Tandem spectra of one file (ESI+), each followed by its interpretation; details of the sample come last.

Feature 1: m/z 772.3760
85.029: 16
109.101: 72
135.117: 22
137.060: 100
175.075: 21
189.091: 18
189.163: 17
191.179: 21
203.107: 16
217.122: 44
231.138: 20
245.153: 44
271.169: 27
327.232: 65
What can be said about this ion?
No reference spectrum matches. No confident formula. Low-mass fragments fit 135.117 C10H15+, 109.101 C8H13+, 85.029 C4H5O2+. Elutes at 5.5 min.

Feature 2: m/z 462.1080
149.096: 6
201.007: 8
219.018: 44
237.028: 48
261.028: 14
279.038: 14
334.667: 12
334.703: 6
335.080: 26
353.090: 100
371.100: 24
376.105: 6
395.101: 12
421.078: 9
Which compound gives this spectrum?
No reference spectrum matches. No confident formula. Low-mass fragments fit 149.096 C10H13O+. Elutes at 5.6 min.

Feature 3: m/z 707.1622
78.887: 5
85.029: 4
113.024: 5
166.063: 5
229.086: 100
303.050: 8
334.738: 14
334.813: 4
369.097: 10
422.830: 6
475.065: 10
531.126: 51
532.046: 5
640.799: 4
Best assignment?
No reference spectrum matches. Tentative formulas, best first: C35H31O16+ (61% of fragment height). The first would be C35H30O16 as [M+H]+. Under C35H31O16+: peaks explained: 531.126 C29H23O10+, 475.065 C25H15O10+, 369.097 C20H17O7+, 303.050 C15H11O7+, 229.086 C14H13O3+, 113.024 C5H5O3+, 85.029 C4H5O2+. Elutes at 5.8 min.

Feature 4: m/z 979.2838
168.007: 2
175.012: 3
198.963: 2
205.911: 2
253.084: 11 = C14H14NaO3+
415.137: 22 = C20H24NaO8+
457.146: 47
501.136: 100
587.919: 2
747.452: 3
915.914: 3
Best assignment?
Tentative composition C46H52NaO22+. (p = 0.84). Elutes at 5.9 min.

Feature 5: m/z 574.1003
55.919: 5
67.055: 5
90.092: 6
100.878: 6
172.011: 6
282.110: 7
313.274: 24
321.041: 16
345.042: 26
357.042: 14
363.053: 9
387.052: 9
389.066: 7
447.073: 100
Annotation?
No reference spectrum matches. No confident formula. Low-mass fragments fit 90.092 C4H12NO+, 67.055 C5H7+. Elutes at 5.9 min.

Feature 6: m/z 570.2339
207.028: 3
245.080: 86 = C14H13O4+
263.091: 100 = C14H15O5+
334.758: 5
525.174: 15 = C28H29O10+ (loss of C2H7N)
What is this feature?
Tentative composition C30H36NO10+. (p = 0.87). Elutes at 5.9 min.

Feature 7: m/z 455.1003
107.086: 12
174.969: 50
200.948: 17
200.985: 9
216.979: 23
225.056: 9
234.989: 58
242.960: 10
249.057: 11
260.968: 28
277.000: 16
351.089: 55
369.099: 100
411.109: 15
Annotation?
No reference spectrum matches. No confident formula. Losses from the precursor: C3H2O3 to 369.099. Low-mass fragments fit 107.086 C8H11+. Elutes at 6.0 min.

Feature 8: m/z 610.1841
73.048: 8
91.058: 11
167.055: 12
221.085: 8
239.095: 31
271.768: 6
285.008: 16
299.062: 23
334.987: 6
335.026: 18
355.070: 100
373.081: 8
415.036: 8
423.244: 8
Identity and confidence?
Reads as siloxane background ion. This scan alone may not settle the call. (p = 0.93). Elutes at 9.0 min.

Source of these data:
Organism: Anethum foeniculum
Acquired on: Orbitrap Fusion
This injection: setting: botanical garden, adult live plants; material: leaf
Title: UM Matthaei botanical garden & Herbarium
Tags: Plant peptides
